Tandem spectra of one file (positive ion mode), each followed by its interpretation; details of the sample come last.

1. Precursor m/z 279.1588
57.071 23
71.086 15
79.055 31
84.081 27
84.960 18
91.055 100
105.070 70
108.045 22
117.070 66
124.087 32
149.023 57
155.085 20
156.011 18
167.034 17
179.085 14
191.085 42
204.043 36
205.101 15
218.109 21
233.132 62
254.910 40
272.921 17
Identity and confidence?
Small ions: 124.087 C6H10N3+, 117.070 C9H9+, 105.070 C8H9+, 91.055 C7H7+, 84.081 C5H10N+, 79.055 C6H7+, 71.086 C5H11+, 57.071 C4H9+. Possible markers: 91.055 (benzyl or tropylium), 84.081 (lysine or pipecolate immonium). Observed at 14 s.

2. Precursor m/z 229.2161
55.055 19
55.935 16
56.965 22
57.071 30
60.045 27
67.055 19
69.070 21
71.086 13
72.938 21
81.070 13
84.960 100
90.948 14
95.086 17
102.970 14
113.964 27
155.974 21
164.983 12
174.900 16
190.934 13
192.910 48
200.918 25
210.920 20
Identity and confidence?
Small ions: 71.086 C5H11+, 69.070 C5H9+, 57.071 C4H9+, 55.055 C4H7+. Observed at 14 s.

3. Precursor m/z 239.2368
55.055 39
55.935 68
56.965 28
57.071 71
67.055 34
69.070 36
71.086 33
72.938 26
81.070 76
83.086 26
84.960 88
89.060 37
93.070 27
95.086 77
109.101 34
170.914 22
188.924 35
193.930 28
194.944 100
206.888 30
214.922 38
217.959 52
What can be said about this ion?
Likely formula C16H30O ([M+H]+, ion C16H31O+). Some main peaks are unassigned, so the spectrum may be mixed. Observed at 14 s.

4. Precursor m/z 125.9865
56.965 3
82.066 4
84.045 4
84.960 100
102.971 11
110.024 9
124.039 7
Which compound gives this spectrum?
Likely calcium adduct ion: CaC3H4NO2+. Observed at 14 s.

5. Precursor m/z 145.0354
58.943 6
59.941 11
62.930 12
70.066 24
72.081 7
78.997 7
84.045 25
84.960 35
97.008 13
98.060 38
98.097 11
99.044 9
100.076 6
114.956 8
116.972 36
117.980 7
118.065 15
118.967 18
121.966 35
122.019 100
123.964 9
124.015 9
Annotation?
Small ions: 99.044 C5H7O2+, 84.045 C4H6NO+. Possible markers: 84.045 (glutamate or glutamine fragment). Observed at 14 s.

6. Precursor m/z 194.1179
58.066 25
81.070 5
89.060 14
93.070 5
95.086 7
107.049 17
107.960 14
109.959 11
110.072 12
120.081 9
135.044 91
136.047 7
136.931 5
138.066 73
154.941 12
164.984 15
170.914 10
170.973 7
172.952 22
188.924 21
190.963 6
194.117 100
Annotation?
Composition C11H16NO2+; not identified further. This scan alone may not settle the call. Observed at 15 s.

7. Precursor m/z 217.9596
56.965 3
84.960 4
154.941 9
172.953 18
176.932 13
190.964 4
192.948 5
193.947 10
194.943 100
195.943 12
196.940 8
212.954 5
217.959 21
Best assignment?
Reads as inorganic or metal-containing ion. Observed at 15 s.

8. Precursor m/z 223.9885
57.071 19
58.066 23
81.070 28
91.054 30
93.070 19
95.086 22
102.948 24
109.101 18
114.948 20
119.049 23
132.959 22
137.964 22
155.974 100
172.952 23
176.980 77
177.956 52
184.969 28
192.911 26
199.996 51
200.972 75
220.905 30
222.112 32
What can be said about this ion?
Reads as inorganic or metal-containing ion. This scan alone may not settle the call. Observed at 16 s.

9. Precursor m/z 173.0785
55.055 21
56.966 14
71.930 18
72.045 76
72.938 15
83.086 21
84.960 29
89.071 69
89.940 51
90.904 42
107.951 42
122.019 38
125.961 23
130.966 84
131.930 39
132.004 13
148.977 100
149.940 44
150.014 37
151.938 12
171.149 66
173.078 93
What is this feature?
Reads as inorganic or metal-containing ion. This scan alone may not settle the call. Observed at 17 s.

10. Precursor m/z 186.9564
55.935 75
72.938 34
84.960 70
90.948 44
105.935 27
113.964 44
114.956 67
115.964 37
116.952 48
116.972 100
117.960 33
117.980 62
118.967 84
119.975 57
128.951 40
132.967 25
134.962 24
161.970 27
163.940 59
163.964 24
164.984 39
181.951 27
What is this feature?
Reads as inorganic or metal-containing ion. Observed at 17 s.

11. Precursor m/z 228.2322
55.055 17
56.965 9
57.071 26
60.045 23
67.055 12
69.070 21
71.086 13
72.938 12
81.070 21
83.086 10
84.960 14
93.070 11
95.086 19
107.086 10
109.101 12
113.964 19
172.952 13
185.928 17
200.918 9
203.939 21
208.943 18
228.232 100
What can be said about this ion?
Likely formula C14H29NO ([M+H]+, ion C14H30NO+). Observed at 17 s.
Peak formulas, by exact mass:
  55.055 C4H7+
  57.071 C4H9+
  60.045 C2H6NO+
  67.055 C5H7+
  69.070 C5H9+
  71.086 C5H11+
  81.070 C6H9+
  83.086 C6H11+
  93.070 C7H9+
  95.086 C7H11+
  107.086 C8H11+
  109.101 C8H13+
  228.232 C14H30NO+ (precursor)

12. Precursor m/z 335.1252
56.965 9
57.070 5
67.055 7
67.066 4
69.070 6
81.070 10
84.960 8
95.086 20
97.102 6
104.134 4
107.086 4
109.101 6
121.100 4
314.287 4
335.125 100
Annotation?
Likely formula C19H20O4 ([M+Na]+, ion C19H20NaO4+). Observed at 18 s.
Peak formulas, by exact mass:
  57.070 C4H9+
  67.055 C5H7+
  69.070 C5H9+
  81.070 C6H9+
  95.086 C7H11+
  97.102 C7H13+
  107.086 C8H11+
  109.101 C8H13+
  335.125 C19H20NaO4+ (precursor)

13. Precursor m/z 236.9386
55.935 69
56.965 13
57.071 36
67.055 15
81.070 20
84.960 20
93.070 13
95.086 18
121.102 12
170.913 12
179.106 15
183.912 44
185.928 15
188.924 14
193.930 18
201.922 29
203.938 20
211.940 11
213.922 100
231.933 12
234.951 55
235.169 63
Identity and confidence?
Reads as inorganic or metal-containing ion. This scan alone may not settle the call. Observed at 18 s.

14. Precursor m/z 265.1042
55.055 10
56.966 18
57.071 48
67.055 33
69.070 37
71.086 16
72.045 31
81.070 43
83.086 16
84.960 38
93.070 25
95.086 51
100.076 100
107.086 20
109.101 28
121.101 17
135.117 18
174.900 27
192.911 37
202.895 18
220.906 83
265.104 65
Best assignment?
Small ions: 135.117 C10H15+, 121.101 C9H13+, 109.101 C8H13+, 107.086 C8H11+, 100.076 C5H10NO+, 95.086 C7H11+, 93.070 C7H9+, 83.086 C6H11+, 81.070 C6H9+, 72.045 C3H6NO+, 71.086 C5H11+, 69.070 C5H9+, 67.055 C5H7+, 57.071 C4H9+, 55.055 C4H7+. Observed at 18 s.

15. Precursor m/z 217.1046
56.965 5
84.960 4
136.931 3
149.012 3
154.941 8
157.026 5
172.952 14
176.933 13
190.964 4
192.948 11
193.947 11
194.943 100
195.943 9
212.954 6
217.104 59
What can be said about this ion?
Reads as inorganic or metal-containing ion. Observed at 18 s.

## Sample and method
MS platform: Q Exactive Plus
Study design: Mice infected with Trypanosoma cruzi were treated with carnitine, benznidazole or vehicle, and compared with uninfected mice. Liver and oesophagus metabolomes were profiled at day 17 after infection to test how carnitine supplementation alters infection-induced metabolic changes.
Run type: pooled QC
Method: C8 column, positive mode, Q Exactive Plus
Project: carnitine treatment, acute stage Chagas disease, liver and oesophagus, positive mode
